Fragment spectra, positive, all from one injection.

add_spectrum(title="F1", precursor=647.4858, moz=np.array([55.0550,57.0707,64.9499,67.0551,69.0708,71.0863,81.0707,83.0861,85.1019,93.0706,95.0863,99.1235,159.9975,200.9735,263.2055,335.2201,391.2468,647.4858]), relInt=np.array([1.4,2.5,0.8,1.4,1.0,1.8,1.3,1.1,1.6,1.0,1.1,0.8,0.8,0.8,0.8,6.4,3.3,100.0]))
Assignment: Main product ions: 391.2468 C21H36NaO5+, 335.2201 C18H32NaO4+, 85.1019 C6H13+, 71.0863 C5H11+, 57.0707 C4H9+, 55.0550 C4H7+. Best ion formula, uncertain: C37H68NaO7+. CE 27.5.

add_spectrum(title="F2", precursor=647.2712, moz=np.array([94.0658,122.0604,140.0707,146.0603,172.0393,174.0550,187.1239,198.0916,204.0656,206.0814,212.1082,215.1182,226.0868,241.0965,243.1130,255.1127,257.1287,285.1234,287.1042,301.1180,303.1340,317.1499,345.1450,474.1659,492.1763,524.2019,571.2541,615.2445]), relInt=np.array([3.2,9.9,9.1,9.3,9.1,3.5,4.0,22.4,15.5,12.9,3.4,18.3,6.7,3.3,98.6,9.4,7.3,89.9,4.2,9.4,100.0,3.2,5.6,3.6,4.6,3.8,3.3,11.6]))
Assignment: Losses from the precursor: CH4O to 615.2445. Best ion formula, uncertain: C34H39N4O9+. Estimated probability 0.81. CE 27.5.

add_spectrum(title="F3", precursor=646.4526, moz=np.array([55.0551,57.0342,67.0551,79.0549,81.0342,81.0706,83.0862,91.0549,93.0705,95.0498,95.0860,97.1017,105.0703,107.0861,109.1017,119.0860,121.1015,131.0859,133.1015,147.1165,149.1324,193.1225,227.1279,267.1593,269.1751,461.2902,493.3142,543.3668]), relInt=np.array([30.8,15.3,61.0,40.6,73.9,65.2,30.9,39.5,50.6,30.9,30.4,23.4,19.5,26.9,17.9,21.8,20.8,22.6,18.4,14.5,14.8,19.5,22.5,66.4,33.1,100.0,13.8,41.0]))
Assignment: Best ion formula, uncertain: C34H64NO10+. Estimated probability 0.56. CE 27.5.

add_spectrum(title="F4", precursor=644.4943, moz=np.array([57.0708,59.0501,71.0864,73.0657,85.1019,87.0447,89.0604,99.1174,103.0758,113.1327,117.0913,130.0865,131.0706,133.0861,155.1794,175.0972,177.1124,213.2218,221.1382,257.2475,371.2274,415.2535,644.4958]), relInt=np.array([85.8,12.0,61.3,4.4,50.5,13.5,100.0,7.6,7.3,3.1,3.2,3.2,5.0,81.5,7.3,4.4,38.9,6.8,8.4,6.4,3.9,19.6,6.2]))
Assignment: Fragments: 89.0604 C4H9O2+, 57.0708 C4H9+. Tentatively CCCCCCCCCCCCOCCOCCOCCOCCOCCOCCOCCOCCOCCOCCO or a related isomer (C32H66O11, [M+NH4]+). Estimated probability 0.52. CE 27.5.
Chance of each structure for C32H66O11 [M+NH4]+: CCCCCCCCCCCCOCCOCCOCCOCCOCCOCCOCCOCCOCCOCCO: 52% | something else: 48%

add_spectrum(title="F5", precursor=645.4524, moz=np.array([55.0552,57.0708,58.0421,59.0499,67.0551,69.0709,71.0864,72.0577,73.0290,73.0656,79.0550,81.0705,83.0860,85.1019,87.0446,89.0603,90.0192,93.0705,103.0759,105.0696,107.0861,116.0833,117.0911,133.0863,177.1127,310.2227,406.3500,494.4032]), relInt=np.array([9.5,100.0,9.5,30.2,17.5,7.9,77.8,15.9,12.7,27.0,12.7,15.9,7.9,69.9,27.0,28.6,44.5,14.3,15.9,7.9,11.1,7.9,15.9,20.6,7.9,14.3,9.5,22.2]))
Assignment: Fragments with one fitting formula: 89.0603 C4H9O2+, 87.0446 C4H7O2+, 85.1019 C6H13+. Possible markers: 89.0603 (polyethylene glycol unit). Formula: undetermined. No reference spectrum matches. CE 27.5.

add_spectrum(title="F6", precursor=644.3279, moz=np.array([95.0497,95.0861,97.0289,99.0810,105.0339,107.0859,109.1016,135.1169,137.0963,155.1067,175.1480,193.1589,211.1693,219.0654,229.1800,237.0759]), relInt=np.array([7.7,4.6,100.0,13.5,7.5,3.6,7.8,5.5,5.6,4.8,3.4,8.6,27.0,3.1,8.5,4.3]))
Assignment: Fragments: 229.1800 C13H25O3+, 211.1693 C13H23O2+, 193.1589 C13H21O+, 109.1016 C8H13+, 99.0810 C6H11O+, 97.0289 C5H5O2+. Ion C31H50NO13+, likely [M+NH4]+ of C31H46O13; structure open. Estimated probability 0.78. CE 27.5.

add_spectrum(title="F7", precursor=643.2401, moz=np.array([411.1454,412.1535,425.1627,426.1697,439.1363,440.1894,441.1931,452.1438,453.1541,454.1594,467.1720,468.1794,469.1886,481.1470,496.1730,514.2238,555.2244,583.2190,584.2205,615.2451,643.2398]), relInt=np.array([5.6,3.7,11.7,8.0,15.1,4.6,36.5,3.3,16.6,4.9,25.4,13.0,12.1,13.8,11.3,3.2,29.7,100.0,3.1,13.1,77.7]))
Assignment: Losses from the precursor: CO to 615.2451, C2H4O2 to 583.2190. Ion C34H35N4O9+, likely [M+H]+ of C34H34N4O9; structure open. Estimated probability 0.80. CE 27.5.

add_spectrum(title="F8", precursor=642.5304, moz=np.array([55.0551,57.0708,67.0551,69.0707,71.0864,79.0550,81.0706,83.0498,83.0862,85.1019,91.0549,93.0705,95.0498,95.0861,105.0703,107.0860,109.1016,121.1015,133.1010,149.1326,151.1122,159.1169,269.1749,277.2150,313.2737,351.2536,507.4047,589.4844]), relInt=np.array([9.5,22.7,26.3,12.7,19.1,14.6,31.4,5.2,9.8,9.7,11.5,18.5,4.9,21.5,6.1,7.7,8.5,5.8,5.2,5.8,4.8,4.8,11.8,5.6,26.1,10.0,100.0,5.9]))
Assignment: Fragments with one fitting formula: 95.0861 C7H11+, 93.0705 C7H9+, 91.0549 C7H7+. Formula: undetermined. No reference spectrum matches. CE 27.5.

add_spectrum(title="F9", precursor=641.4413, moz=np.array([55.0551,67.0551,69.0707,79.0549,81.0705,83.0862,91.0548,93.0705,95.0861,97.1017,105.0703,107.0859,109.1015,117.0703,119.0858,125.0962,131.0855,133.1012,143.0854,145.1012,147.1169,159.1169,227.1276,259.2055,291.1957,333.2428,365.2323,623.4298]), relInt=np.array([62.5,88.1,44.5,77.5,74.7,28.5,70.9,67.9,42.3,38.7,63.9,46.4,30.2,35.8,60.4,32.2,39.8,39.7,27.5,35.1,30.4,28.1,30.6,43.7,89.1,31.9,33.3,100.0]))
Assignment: Fragments with one fitting formula: 91.0548 C7H7+, 81.0705 C6H9+, 79.0549 C6H7+. Possible markers: 91.0548 (benzyl or tropylium). Formula: undetermined. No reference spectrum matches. CE 27.5.

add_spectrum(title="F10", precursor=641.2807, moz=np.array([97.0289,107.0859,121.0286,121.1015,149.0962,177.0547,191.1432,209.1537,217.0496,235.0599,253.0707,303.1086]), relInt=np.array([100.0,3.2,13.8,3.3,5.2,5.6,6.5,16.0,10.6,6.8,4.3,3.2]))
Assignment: Best ion formula, uncertain: C31H45O14+. Estimated probability 0.59. CE 27.5.

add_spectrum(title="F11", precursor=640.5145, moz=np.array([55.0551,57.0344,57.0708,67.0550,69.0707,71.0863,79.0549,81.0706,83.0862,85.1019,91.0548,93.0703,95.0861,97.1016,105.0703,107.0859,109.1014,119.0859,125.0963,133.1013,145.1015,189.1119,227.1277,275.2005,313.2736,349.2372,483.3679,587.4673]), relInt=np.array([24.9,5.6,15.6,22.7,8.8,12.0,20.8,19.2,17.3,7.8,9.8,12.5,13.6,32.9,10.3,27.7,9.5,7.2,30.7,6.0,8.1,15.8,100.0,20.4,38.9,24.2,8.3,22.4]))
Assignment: Best ion formula, uncertain: C37H70NO7+. CE 27.5.

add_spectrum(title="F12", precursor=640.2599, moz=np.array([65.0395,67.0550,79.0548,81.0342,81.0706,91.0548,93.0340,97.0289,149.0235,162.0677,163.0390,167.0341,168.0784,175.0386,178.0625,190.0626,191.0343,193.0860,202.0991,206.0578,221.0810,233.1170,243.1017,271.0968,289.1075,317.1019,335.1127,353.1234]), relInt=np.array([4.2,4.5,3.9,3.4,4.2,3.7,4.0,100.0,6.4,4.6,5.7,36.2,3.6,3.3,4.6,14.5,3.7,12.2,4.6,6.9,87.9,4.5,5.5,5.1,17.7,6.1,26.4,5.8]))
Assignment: Fragments: 221.0810 C12H13O4+, 167.0341 C8H7O4+, 97.0289 C5H5O2+. Best ion formula, uncertain: C30H42NO14+. Estimated probability 0.51. CE 27.5.

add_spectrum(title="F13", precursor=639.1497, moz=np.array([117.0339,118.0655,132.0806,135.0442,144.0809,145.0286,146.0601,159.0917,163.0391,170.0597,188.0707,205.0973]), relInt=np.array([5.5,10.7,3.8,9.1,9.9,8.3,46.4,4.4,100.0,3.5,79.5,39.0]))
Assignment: Fragments with one fitting formula: 144.0809 C10H10N+, 118.0655 C8H8N+. Formula: undetermined. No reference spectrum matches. CE 27.5.

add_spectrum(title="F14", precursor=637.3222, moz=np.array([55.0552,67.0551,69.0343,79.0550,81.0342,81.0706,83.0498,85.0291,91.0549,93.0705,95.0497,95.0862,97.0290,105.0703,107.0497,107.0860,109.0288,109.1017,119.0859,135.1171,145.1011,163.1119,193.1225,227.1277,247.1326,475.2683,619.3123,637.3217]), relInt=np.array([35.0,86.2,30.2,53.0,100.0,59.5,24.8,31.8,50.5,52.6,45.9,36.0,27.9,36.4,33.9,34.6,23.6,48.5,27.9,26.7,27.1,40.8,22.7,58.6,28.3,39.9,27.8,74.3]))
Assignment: Losses from the precursor: H2O to 619.3123. Best ion formula, uncertain: C33H49O12+. Estimated probability 0.56. CE 27.5.

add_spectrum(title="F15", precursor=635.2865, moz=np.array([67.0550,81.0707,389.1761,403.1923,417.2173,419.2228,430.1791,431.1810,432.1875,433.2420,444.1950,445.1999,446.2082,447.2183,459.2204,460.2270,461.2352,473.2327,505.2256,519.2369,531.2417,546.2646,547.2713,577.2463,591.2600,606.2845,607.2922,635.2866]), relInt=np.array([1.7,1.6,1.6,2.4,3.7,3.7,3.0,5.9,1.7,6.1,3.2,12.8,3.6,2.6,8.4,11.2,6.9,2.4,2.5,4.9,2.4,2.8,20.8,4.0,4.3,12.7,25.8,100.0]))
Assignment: Losses from the precursor: CO to 607.2922. Fragment formulas: 607.2922 C36H39N4O5+, 547.2713 C34H35N4O3+, 460.2270 C32H30NO2+. Ion C37H39N4O6+, likely [M+H]+ of C37H38N4O6; structure open. Estimated probability 0.76. CE 27.5.

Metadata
Organism listed for the study: Coffea arabica
MS platform: Q Exactive
Data set: Reference metabolome of Coffea arabica, several tissues, redundant spectra removed
